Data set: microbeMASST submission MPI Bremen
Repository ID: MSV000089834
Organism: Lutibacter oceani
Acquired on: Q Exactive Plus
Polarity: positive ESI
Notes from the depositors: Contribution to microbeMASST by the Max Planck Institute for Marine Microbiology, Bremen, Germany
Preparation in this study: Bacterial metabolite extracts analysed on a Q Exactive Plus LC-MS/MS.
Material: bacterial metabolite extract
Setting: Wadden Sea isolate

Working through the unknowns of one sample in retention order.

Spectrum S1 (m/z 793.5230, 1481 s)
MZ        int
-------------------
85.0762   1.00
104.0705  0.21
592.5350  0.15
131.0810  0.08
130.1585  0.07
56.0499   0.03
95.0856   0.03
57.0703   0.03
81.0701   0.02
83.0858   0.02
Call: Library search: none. No formula scored well. Low-mass fragments fit 131.0810 C5H11N2O2+, 130.1585 C8H20N+, 104.0705 C4H10NO2+, 85.0762 C4H9N2+.

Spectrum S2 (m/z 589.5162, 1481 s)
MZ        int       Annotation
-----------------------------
69.0703   1.00      C5H9+
81.0701   0.94      C6H9+
95.0856   0.92      C7H11+
83.0857   0.92      C6H11+
97.1012   0.76      C7H13+
67.0547   0.66      C5H7+
109.1010  0.58      C8H13+
121.1009  0.56      C9H13+
135.1164  0.51      C10H15+
55.0548   0.42      C4H7+
Call: Ion C38H69O4+, likely [M+H-H2O]+ of C38H70O5; structure open. Likely class: Glycerolipids. Estimated probability 0.87.

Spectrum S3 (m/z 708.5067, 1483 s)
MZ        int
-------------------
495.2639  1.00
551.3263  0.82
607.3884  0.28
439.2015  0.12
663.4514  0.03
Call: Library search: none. Candidate ion formulas, none certain: C46H66N3O3+ (97% of fragment height).

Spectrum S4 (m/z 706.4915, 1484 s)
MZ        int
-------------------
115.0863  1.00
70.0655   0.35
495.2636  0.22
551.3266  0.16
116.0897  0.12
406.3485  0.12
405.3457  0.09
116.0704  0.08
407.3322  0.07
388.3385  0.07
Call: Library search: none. No formula scored well. Low-mass fragments fit 116.0704 C5H10NO2+, 115.0863 C5H11N2O+, 70.0655 C4H8N+.

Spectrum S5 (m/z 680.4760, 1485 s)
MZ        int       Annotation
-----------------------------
495.2639  1.00      C30H40O4P+
551.3264  0.72      C34H48O4P+
607.3879  0.20      C38H56O4P+ (C4H11N lost)
439.2020  0.14      C26H32O4P+
663.4515  0.03
Call: Tentatively Tris(2,4-di-tert-butylphenyl)phosphate, CC(C)(C)c1ccc(OP(=O)(Oc2ccc(C(C)(C)C)cc2C(C)(C)C)Oc2ccc(C(C)(C)C)cc2C(C)(C)C)c(C(C)(C)C)c1 (C42H63O4P, [M+NH4]+). Likely class: Organic phosphoric acids and derivatives. Estimated probability 0.64.
Possible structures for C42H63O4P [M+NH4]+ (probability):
  Tris(2,4-di-tert-butylphenyl)phosphate, CC(C)(C)c1ccc(OP(=O)(Oc2ccc(C(C)(C)C)cc2C(C)(C)C)Oc2ccc(C(C)(C)C)cc2C(C)(C)C)c(C(C)(C)C)c1, p=0.64
  not listed, p=0.36

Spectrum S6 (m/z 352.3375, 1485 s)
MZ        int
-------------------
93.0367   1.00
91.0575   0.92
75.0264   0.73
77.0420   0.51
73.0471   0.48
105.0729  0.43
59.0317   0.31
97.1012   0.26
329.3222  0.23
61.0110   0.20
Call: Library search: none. No formula scored well. Low-mass fragments fit 97.1012 C7H13+.

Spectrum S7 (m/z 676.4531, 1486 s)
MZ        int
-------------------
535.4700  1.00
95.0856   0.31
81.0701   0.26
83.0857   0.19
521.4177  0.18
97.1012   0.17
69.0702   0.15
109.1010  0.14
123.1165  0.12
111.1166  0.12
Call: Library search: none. Candidate ion formulas, none certain: C35H67NO9P+ (100% of fragment height). Low-mass fragments fit 123.1165 C9H15+, 111.1166 C8H15+, 109.1010 C8H13+, 97.1012 C7H13+, 95.0856 C7H11+, 83.0857 C6H11+, 81.0701 C6H9+, 69.0702 C5H9+.

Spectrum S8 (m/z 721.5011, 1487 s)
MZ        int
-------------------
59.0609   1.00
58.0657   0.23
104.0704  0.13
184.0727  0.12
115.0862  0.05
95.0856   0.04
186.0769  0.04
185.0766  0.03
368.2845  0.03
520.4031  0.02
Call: Ion formula probably C38H74O10P+. This scan alone may not settle the call. Some main peaks are unassigned, so the spectrum may be mixed.

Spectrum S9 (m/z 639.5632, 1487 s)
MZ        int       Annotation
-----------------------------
115.0864  1.00      C5H11N2O+
70.0654   0.28      C4H8N+
237.2201  0.27      C16H29O+
145.0600  0.24      C5H9N2O3+
365.3144  0.20      C22H41N2O2+
383.3258  0.13      C22H43N2O3+
106.0496  0.09      C3H8NO3+
366.2979  0.09
266.2454  0.08
116.0702  0.07      C5H10NO2+
Call: Ion C38H75N2O5+, likely [M+H]+ of C38H74N2O5; structure open. Likely class: Carboxylic acids and derivatives. Estimated probability 1.00.
Possible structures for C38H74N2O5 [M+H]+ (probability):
  CCCCCCCCCCCCCCCC(=O)OC(CCCCCCCCCCCCCC)CC(=O)NC(CCCN)C(=O)O, p=0.20
  not listed, p=0.80

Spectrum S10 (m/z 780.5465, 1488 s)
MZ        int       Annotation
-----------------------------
625.5121  1.00
603.5317  0.88
184.0724  0.79
120.9657  0.56
118.1223  0.55      C6H16NO+
104.1067  0.23      C5H14NO+
95.0854   0.17      C7H11+
265.2506  0.14      C16H34NaO+
178.0231  0.10      C3H10NNaO4P+
86.0964   0.08      C5H12N+
Call: Ion C42H80NNaO8P+, likely [M+Na]+ of C42H80NO8P; structure open. Likely class: Glycerophospholipids. Estimated probability 0.88.
Possible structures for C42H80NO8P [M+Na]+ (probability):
  PE-NMe(18:1(11Z)/18:1(9Z)), CCCCCCC=CCCCCCCCCCC(=O)OCC(COP(=O)(O)OCCNC)OC(=O)CCCCCCCC=CCCCCCCCC, p=0.15
  PE-NMe(16:0/20:2(11Z,14Z)), CCCCCC=CCC=CCCCCCCCCCC(=O)OC(COC(=O)CCCCCCCCCCCCCCC)COP(=O)(O)OCCNC, p=0.04
  PE-NMe(20:2(11Z,14Z)/16:0), CCCCCC=CCC=CCCCCCCCCCC(=O)OCC(COP(=O)(O)OCCNC)OC(=O)CCCCCCCCCCCCCCC, p=0.04
  not listed, p=0.77

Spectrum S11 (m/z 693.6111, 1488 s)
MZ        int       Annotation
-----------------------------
115.0863  1.00      C5H11N2O+
70.0655   0.33      C4H8N+
379.3306  0.19      C23H43N2O2+
380.3138  0.13      C23H42NO3+
361.3198  0.12      C23H41N2O+
397.3405  0.11      C23H45N2O3+
184.0730  0.09
133.0967  0.06      C5H13N2O2+
116.0703  0.05      C5H10NO2+
95.0855   0.04      C7H11+
Call: Ion C42H81N2O5+, likely [M+H]+ of C42H80N2O5; structure open. Likely class: Carboxylic acids and derivatives. Estimated probability 0.98.
Possible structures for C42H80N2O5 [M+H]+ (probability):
  CCCCCCCCCCCCCCCC(CC(=O)NC(CCCN)C(=O)O)OC(=O)CCCCCCCCCC1CC1CCCCCC, p=0.24
  CCCCCCCCCC=CCCCCCCCC(=O)OC(CCCCCCCCC)CCCCCCCC(=O)NC(CCCN)C(=O)O, p=0.03
  CCCCCCCCC=CCCCCCCCCC(=O)OC(CCCCCCCCCCCCCCC)CC(=O)NC(CCCN)C(=O)O (in silico), p=0.03
  not listed, p=0.70

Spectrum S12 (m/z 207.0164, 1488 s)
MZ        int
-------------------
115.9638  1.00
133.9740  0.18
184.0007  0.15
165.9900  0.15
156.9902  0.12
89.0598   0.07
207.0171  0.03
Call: Likely inorganic or metal-containing ion. Estimated probability 0.80.

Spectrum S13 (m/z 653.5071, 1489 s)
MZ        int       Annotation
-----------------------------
145.0601  1.00      C5H9N2O3+
280.2621  0.62      C18H34NO+
106.0497  0.50      C3H8NO3+
395.2903  0.33      C22H39N2O4+
115.0863  0.27      C5H11N2O+
308.2568  0.24      C19H34NO2+
233.2257  0.23      C17H29+
251.2359  0.19      C17H31O+
60.0448   0.13      C2H6NO+
413.2997  0.11      C22H41N2O5+
Call: [M+H]+ of C37H68N2O7; a weak lead is CCCCCC=CCCCCCCCC(=O)OC(CCCCCCCC)CCCCCCCC(=O)NCC(=O)NC(CO)C(=O)O or something close to it. Likely class: Carboxylic acids and derivatives. Estimated probability 0.53.
Possible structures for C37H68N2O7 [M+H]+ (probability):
  CC(C)CCCCCCCC=CCCC(=O)OC(CCCCCCCCCCCC(C)C)CC(=O)NCC(=O)NC(CO)C(=O)O, p=0.30
  CCCCCC=CCCCCCCCC(=O)OC(CCCCCCCC)CCCCCCCC(=O)NCC(=O)NC(CO)C(=O)O, p=0.08
  not listed, p=0.62

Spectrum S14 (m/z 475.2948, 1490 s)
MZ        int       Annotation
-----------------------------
363.1701  1.00      C20H28O4P+
307.1077  0.83      C16H20O4P+
251.0454  0.24      C12H12O4P+
57.0703   0.07      C4H9+
419.2321  0.03
Call: Tentatively bis(2,4-ditert-butylphenyl) hydrogen phosphate, CC(C)(C)c1ccc(OP(=O)(O)Oc2ccc(C(C)(C)C)cc2C(C)(C)C)c(C(C)(C)C)c1 (C28H43O4P, [M+H]+). Likely class: Organic phosphoric acids and derivatives. Estimated probability 0.59.
Possible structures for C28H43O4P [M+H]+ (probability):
  bis(2,4-ditert-butylphenyl) hydrogen phosphate, CC(C)(C)c1ccc(OP(=O)(O)Oc2ccc(C(C)(C)C)cc2C(C)(C)C)c(C(C)(C)C)c1, p=0.59
  not listed, p=0.41

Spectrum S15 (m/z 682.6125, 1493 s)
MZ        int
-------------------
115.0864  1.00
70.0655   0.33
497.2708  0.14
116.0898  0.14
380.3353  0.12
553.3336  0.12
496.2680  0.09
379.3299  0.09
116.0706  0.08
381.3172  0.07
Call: Ion formula probably C41H81N2O5+. The selected precursor is its M+1 isotope peak. Estimated probability 0.58.

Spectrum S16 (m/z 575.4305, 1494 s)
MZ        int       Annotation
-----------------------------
95.0856   1.00      C7H11+
81.0701   0.80      C6H9+
69.0703   0.79      C5H9+
83.0857   0.73      C6H11+
109.1010  0.71      C8H13+
97.1012   0.67      C7H13+
319.3175  0.52
318.3147  0.45
123.1166  0.43      C9H15+
57.0705   0.42      C4H9+
Call: Ion formula probably C32H63O6S+. Another ion of the same compound would help confirm this. Estimated probability 0.82.

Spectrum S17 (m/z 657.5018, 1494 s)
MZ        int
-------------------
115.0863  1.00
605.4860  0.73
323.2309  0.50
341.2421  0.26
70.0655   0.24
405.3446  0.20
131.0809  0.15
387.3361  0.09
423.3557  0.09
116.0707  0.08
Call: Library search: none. Candidate ion formulas, none certain: C36H69N2O8+ (96% of fragment height). Under C36H69N2O8+: fragment formulas: 423.3557 C25H47N2O3+, 341.2421 C18H33N2O4+, 131.0809 C5H11N2O2+, 116.0707 C5H10NO2+, 115.0863 C5H11N2O+, 70.0655 C4H8N+.

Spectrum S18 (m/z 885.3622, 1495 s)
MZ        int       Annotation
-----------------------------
119.0852  1.00      C9H11+
689.2380  0.36
91.0543   0.20      C7H7+
649.2077  0.19      C35H39O8P2+
571.1633  0.16      C29H33O8P2+
729.2687  0.10
611.1910  0.09      C39H33O3P2+
767.2873  0.09      C44H49O8P2+
377.0555  0.09
807.3115  0.07
Call: Tentatively CC(C)(c1ccccc1)c1ccc(OP2(=O)OCC3(CO2)COP(=O)(Oc2ccc(C(C)(C)c4ccccc4)cc2C(C)(C)c2ccccc2)OC3)c(C(C)(C)c2ccccc2)c1 (C53H58O8P2, [M+H]+). Estimated probability 0.57.
Possible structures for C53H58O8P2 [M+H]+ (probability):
  CC(C)(c1ccccc1)c1ccc(OP2(=O)OCC3(CO2)COP(=O)(Oc2ccc(C(C)(C)c4ccccc4)cc2C(C)(C)c2ccccc2)OC3)c(C(C)(C)c2ccccc2)c1, p=0.57
  not listed, p=0.43

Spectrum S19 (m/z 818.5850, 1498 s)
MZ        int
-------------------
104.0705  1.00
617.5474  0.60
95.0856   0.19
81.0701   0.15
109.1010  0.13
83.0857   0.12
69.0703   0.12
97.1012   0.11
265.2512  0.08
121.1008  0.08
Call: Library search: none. No formula scored well. Low-mass fragments fit 121.1008 C9H13+, 109.1010 C8H13+, 104.0705 C4H10NO2+, 97.1012 C7H13+, 95.0856 C7H11+, 83.0857 C6H11+, 81.0701 C6H9+, 69.0703 C5H9+.

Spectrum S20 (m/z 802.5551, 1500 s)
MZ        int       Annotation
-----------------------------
104.0705  1.00      C4H10NO2+
339.2874  0.40      C21H39O3+
601.5176  0.26      C39H69O4+
95.0855   0.18      C7H11+
184.0724  0.17      C5H15NO4P+
81.0700   0.16      C6H9+
140.0812  0.14
56.0501   0.14      C3H6N+
98.0712   0.13
109.1008  0.11      C8H13+
Call: A weak lead: PS 37:2, C43H80NO10P, [M+H]+. Estimated probability 0.68.

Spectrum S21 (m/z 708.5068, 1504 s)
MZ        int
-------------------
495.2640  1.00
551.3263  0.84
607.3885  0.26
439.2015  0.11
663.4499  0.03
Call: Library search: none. Candidate ion formulas, none certain: C46H66N3O3+ (100% of fragment height).

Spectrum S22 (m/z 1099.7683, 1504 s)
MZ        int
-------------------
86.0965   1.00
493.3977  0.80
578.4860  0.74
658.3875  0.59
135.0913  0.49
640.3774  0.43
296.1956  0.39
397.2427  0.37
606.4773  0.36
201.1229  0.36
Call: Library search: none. No formula scored well. Low-mass fragments fit 135.0913 C8H11N2+, 86.0965 C5H12N+.

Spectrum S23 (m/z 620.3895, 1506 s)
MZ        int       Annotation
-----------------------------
184.0727  1.00      C5H15NO4P+
481.3887  0.45      C29H53O5+
336.2384  0.39      C16H34NO6+
354.2468  0.18
81.0700   0.17      C6H9+
335.2418  0.16      C17H35O6+
109.1010  0.16      C8H13+
334.2395  0.15
95.0858   0.14      C7H11+
352.2497  0.09
Call: Ion formula probably C31H59NO9P+. Estimated probability 0.71.

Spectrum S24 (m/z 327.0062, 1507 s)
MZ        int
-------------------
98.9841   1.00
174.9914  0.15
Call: Ion formula probably C9H19Cl3O4P+.

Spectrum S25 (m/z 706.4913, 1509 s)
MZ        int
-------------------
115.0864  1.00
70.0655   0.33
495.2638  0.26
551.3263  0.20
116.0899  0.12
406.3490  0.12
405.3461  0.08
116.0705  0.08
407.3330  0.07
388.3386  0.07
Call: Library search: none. No formula scored well. Low-mass fragments fit 116.0705 C5H10NO2+, 115.0864 C5H11N2O+, 70.0655 C4H8N+.

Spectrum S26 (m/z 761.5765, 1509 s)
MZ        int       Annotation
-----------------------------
184.0726  1.00      C5H15NO4P+
606.5417  0.25
185.0763  0.14
58.0657   0.14      C3H8N+
95.0856   0.12      C7H11+
81.0700   0.10      C6H9+
69.0702   0.09      C5H9+
83.0858   0.09      C6H11+
97.1012   0.08      C7H13+
109.1011  0.08      C8H13+
Call: Ion formula probably C41H82N2O8P+.

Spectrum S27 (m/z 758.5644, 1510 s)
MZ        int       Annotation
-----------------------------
603.5319  1.00      C39H71O4+
95.0856   0.36      C7H11+
58.0657   0.33      C3H8N+
265.2513  0.29      C18H33O+
83.0857   0.25      C6H11+
81.0701   0.24      C6H9+
109.1010  0.23      C8H13+
97.1012   0.22      C7H13+
69.0702   0.21      C5H9+
121.1008  0.15      C9H13+
Call: Ion C42H81NO8P+, likely [M+H]+ of C42H80NO8P; structure open. Likely class: Glycerophospholipids. Estimated probability 0.98.
Possible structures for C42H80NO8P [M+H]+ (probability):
  CCCCCCCCC=CCCCCCCCC(=O)OCC(COP(=O)(O)OCCNC)OC(=O)CCCCCCCC=CCCCCCCCC, p=0.30
  CCCCCCCCC=CCCCCCCCC(=O)OCC(COP(=O)(O)OCCCN)OC(=O)CCCCCCCC=CCCCCCCCC, p=0.03
  not listed, p=0.67

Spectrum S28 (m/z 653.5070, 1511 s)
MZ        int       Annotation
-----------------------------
145.0601  1.00      C5H9N2O3+
280.2619  0.70      C18H34NO+
106.0497  0.48      C3H8NO3+
395.2881  0.37      C22H39N2O4+
251.2360  0.35      C17H31O+
308.2567  0.34      C19H34NO2+
233.2253  0.21      C17H29+
97.1011   0.16      C7H13+
60.0449   0.15      C2H6NO+
413.2983  0.14
Call: [M+H]+ of C37H68N2O7; a weak lead is CCCCCC=CCCCCCCCC(=O)OC(CCCCCCCC)CCCCCCCC(=O)NCC(=O)NC(CO)C(=O)O or something close to it. Likely class: Carboxylic acids and derivatives. Estimated probability 0.53.
Possible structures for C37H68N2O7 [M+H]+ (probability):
  CC(C)CCCCCCCC=CCCC(=O)OC(CCCCCCCCCCCC(C)C)CC(=O)NCC(=O)NC(CO)C(=O)O, p=0.30
  CCCCCC=CCCCCCCCC(=O)OC(CCCCCCCC)CCCCCCCC(=O)NCC(=O)NC(CO)C(=O)O, p=0.08
  not listed, p=0.62

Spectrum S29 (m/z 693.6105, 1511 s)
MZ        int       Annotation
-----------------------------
115.0863  1.00      C5H11N2O+
70.0655   0.33      C4H8N+
379.3303  0.23      C23H43N2O2+
380.3131  0.12
397.3402  0.11      C23H45N2O3+
184.0719  0.11      C9H12O4+•
361.3201  0.10      C23H41N2O+
116.0704  0.09      C5H10NO2+
95.0853   0.05      C7H11+
81.0699   0.05      C6H9+
Call: Ion C42H81N2O5+, likely [M+H]+ of C42H80N2O5; structure open. Likely class: Carboxylic acids and derivatives. Estimated probability 0.98.
Possible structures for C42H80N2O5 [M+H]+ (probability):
  CCCCCCCCCCCCCCCC(CC(=O)NC(CCCN)C(=O)O)OC(=O)CCCCCCCCCC1CC1CCCCCC, p=0.24
  CCCCCCCCCC=CCCCCCCCC(=O)OC(CCCCCCCCC)CCCCCCCC(=O)NC(CCCN)C(=O)O, p=0.03
  CCCCCCCCC=CCCCCCCCCC(=O)OC(CCCCCCCCCCCCCCC)CC(=O)NC(CCCN)C(=O)O (in silico), p=0.03
  not listed, p=0.70

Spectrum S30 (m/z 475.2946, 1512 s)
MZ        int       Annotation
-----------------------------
363.1704  1.00      C20H28O4P+
307.1080  0.81      C16H20O4P+
251.0457  0.26      C12H12O4P+
57.0703   0.07      C4H9+
419.2336  0.04
Call: Tentatively bis(2,4-ditert-butylphenyl) hydrogen phosphate, CC(C)(C)c1ccc(OP(=O)(O)Oc2ccc(C(C)(C)C)cc2C(C)(C)C)c(C(C)(C)C)c1 (C28H43O4P, [M+H]+). Likely class: Organic phosphoric acids and derivatives. Estimated probability 0.59.
Possible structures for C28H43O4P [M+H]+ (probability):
  bis(2,4-ditert-butylphenyl) hydrogen phosphate, CC(C)(C)c1ccc(OP(=O)(O)Oc2ccc(C(C)(C)C)cc2C(C)(C)C)c(C(C)(C)C)c1, p=0.59
  not listed, p=0.41
